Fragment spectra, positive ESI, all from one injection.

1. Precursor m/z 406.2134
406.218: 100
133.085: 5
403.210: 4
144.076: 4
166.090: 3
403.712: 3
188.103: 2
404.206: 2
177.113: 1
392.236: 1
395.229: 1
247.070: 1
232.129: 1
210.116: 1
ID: Reads as magnesium adduct ion (MgC16H35N4O4Cl+). Retention time: 5.5 min.

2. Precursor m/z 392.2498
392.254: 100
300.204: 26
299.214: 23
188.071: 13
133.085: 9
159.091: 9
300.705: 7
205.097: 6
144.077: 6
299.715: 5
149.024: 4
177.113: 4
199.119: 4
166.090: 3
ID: Unassigned. Retention time: 5.5 min.

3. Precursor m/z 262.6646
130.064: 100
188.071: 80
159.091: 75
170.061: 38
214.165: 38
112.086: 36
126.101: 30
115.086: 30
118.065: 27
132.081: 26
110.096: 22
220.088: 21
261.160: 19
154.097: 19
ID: Unknown. Retention time: 5.6 min.

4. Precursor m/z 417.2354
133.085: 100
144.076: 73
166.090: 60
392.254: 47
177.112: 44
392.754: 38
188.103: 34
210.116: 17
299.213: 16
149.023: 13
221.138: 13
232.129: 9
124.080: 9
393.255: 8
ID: C23H33N2O5+; most likely C23H32N2O5 as [M+H]+. No structure assigned. Retention time: 5.6 min.
Assigned peaks: m/z 299.213 C19H27N2O+ (loss of C4H6O4) | m/z 149.023 C8H5O3+

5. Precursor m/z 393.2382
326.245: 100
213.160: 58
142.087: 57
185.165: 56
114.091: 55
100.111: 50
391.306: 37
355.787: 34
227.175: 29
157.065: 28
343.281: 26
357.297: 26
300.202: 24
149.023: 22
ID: By mass alone: 100.111 C6H14N+. Retention time: 5.6 min.

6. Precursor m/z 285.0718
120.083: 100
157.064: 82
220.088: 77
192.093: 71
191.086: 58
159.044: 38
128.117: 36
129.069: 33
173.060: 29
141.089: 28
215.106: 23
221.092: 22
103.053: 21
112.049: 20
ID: Reads as calcium adduct ion (CaC10H17N2O5+). Retention time: 5.6 min.

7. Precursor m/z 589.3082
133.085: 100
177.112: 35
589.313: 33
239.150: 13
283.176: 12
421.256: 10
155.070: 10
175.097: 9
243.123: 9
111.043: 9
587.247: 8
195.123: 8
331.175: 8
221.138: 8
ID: Candidate ion formulas, none certain: C29H50O10P+, score 0.22. Retention time: 5.7 min.

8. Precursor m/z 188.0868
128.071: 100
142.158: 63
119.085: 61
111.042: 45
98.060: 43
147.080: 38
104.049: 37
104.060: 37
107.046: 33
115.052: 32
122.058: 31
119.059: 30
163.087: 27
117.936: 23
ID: No annotation. Retention time: 5.7 min.

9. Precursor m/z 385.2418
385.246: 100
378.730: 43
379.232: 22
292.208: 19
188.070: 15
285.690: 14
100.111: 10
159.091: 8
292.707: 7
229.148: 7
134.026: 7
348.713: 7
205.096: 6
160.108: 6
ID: By mass alone: 100.111 C6H14N+. Retention time: 5.8 min.

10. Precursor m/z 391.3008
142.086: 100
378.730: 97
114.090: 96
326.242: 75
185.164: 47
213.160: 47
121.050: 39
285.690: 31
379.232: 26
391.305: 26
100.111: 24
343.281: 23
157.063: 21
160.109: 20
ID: By mass alone: 100.111 C6H14N+. Retention time: 5.8 min.

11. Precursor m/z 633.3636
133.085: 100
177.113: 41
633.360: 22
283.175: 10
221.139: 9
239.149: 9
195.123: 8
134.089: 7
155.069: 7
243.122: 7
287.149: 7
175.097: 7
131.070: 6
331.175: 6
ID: Candidate ion formulas, none certain: C35H53O10+, score 0.09. Retention time: 5.8 min.

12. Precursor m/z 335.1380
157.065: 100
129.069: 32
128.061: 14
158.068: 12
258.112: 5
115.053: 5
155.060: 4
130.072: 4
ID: Candidate ion formulas, none certain: C20H19N2O3+, score 0.44. Retention time: 5.9 min.

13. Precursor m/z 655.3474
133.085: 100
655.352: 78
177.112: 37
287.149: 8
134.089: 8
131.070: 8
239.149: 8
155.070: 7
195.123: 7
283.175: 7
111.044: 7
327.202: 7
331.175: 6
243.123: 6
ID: C30H55O15+; most likely C30H54O15 as [M+H]+. No structure assigned. Retention time: 5.9 min.
Assigned peaks: m/z 655.352 C30H55O15+ precursor | m/z 331.175 C16H27O7+ | m/z 327.202 C14H31O8+ | m/z 287.149 C14H23O6+ | m/z 283.175 C12H27O7+ | m/z 243.123 C12H19O5+ | m/z 239.149 C10H23O6+ | m/z 195.123 C8H19O5+ | m/z 177.112 C8H17O4+ | m/z 155.070 C8H11O3+ | m/z 133.085 C6H13O3+ | m/z 131.070 C6H11O3+ | m/z 111.044 C6H7O2+

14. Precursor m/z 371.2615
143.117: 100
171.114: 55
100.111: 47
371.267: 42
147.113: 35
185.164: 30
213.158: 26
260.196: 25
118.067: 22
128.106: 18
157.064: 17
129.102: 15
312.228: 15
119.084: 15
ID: By mass alone: 100.111 C6H14N+. Candidate ion formulas, none certain: C18H35N4O4+, score 0.16. Retention time: 5.9 min.

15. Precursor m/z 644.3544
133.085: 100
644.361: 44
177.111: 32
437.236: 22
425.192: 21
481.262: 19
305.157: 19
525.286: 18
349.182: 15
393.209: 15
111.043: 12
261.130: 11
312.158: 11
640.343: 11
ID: Candidate ion formulas, none certain: C39H50NO7+, score 0.10. Retention time: 5.9 min.

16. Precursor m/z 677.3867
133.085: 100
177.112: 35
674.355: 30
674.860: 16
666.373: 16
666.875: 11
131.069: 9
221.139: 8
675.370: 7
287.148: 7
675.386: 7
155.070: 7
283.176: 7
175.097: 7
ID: Candidate ion formulas, none certain: C37H57O11+, score 0.10. Retention time: 5.9 min.

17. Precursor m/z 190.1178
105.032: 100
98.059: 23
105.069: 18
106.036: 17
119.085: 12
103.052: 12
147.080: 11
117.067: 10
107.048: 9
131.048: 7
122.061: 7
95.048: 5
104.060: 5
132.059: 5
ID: Candidate ion formulas, none certain: C7H16N3O3+, score 0.10. Retention time: 5.9 min.

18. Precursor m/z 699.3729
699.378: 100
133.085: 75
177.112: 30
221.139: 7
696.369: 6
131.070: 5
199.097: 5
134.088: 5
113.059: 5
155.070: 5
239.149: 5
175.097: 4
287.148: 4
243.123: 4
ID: Candidate ion formulas, none certain: C32H59O16+, score 0.27; C39H55O11+, score 0.17. Retention time: 6.0 min.

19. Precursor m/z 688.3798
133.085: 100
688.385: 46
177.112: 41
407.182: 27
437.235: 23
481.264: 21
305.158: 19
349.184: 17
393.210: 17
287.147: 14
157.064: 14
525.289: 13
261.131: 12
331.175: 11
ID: Candidate ion formulas, none certain: C41H54NO8+, score 0.10. Retention time: 6.0 min.

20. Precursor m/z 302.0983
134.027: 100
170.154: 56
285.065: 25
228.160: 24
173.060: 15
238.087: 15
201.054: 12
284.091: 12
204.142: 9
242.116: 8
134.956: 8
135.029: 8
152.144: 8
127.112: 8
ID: Reads as calcium adduct ion (CaC16H22OS+). Retention time: 6.0 min.

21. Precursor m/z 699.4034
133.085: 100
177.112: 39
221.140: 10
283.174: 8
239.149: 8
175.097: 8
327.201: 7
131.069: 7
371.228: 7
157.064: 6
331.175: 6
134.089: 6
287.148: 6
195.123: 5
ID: Candidate ion formulas, none certain: C42H53F2N4O3+, score 0.34; C40H59O10+, score 0.14. Retention time: 6.0 min.

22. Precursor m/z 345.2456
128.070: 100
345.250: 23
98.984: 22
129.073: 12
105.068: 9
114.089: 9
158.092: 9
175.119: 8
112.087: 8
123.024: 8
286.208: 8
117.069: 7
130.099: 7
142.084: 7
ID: C16H33N4O4+; most likely C16H32N4O4 as [M+H]+. No structure assigned. Class: Carboxylic acids and derivatives. A better scan would help confirm this. Retention time: 6.1 min.
Assigned peaks: m/z 345.250 C16H33N4O4+ precursor | m/z 286.208 C14H28N3O3+ (loss of C2H5NO) | m/z 158.092 C6H12N3O2+ (loss of C10H21NO2) | m/z 128.070 C6H10NO2+ | m/z 117.069 C9H9+ | m/z 112.087 C5H10N3+ | m/z 105.068 C8H9+
Candidates for C16H32N4O4 [M+H]+, with the chance of each: CCCCCCCC(O)CC(=O)NC(CCCNC(=N)N)C(=O)O (in silico) 0.17 | not listed 0.83

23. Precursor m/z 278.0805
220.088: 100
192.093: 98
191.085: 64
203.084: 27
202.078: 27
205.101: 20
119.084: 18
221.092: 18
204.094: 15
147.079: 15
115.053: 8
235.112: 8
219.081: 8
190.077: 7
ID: Reads as calcium adduct ion (CaC13H18O4+). Retention time: 6.1 min.

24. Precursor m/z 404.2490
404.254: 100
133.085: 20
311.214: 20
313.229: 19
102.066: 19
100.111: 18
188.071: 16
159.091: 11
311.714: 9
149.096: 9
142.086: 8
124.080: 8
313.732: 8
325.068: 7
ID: By mass alone: 100.111 C6H14N+. Retention time: 6.2 min.

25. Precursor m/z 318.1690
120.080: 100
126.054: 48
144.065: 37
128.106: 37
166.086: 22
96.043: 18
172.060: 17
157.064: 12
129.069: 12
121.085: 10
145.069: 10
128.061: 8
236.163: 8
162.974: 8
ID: Candidate ion formulas, none certain: C18H24NO4+, score 0.60. Under C18H24NO4+: fragments: 236.163 C14H22NO2+, 172.060 C7H10NO4+, 166.086 C9H12NO2+, 157.064 C11H9O+, 144.065 C6H10NO3+, 129.069 C10H9+, 128.106 C7H14NO+, 126.054 C6H8NO2+, 120.080 C8H10N+, 96.043 C5H6NO+. Retention time: 6.2 min.

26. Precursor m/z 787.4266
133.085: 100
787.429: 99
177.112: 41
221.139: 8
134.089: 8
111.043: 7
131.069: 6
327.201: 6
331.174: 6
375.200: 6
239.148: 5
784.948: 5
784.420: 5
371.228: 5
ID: Ion formula probably C36H67O18+. Retention time: 6.2 min.
Assigned peaks: m/z 787.429 C36H67O18+ precursor | m/z 375.200 C18H31O8+ | m/z 371.228 C16H35O9+ | m/z 331.174 C16H27O7+ | m/z 327.201 C14H31O8+ | m/z 239.148 C10H23O6+ | m/z 221.139 C10H21O5+ | m/z 177.112 C8H17O4+ | m/z 133.085 C6H13O3+ | m/z 131.069 C6H11O3+ | m/z 111.043 C6H7O2+

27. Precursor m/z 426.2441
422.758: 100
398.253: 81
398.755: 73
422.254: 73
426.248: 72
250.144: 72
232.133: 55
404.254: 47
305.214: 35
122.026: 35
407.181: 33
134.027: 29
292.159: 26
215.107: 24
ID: Precursor loses CO to 398.253. Retention time: 6.3 min.

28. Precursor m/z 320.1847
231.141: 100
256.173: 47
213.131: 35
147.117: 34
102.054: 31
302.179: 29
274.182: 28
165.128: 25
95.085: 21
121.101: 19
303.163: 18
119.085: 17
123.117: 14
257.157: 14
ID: C15H30NO4S+; most likely C15H29NO4S as [M+H]+. No structure assigned. Retention time: 6.4 min.
Assigned peaks: m/z 303.163 C15H27O4S+ (loss of NH3) | m/z 302.179 C15H28NO3S+ (loss of H2O) | m/z 274.182 C14H28NO2S+ (loss of CH2O2) | m/z 257.157 C14H25O2S+ (loss of CH5NO2) | m/z 256.173 C14H26NOS+ (loss of CH2O2 + H2O) | m/z 231.141 C12H23O2S+ (loss of C3H7NO2) | m/z 213.131 C12H21OS+ (loss of C3H9NO3) | m/z 165.128 C11H17O+ (loss of C4H13NO3S) | m/z 147.117 C11H15+ (loss of C4H15NO4S) | m/z 123.117 C9H15+ (loss of C6H15NO4S) | m/z 121.101 C9H13+ (loss of C6H17NO4S) | m/z 119.085 C9H11+ | m/z 102.054 C4H8NO2+ | m/z 95.085 C7H11+
Candidates for C15H29NO4S [M+H]+, with the chance of each: NC(CCSCCCCCCCCCCC(=O)O)C(=O)O (in silico) 0.11 | NC(CSCCCCCCCCCCCC(=O)O)C(=O)O (in silico) 0.04 | not listed 0.85

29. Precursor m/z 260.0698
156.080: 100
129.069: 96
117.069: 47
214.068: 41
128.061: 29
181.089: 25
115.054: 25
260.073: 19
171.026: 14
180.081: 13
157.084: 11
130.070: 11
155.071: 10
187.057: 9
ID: Candidate ion formulas, none certain: C14H14NO2S+, score 0.12. Retention time: 6.4 min.

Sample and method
Species: Photorhabdus or Xenorhabdus
MS platform: impact
Preparation in this study: Bacterial cultures grown in two media, extracted with methanol, analysed by LC-MS/MS on a Bruker impact qTOF.
This injection: extract: methanol; material: bacterial culture extract; method: Bruker impact qTOF LC-MS/MS
Title: PhotoXeno Thai screen
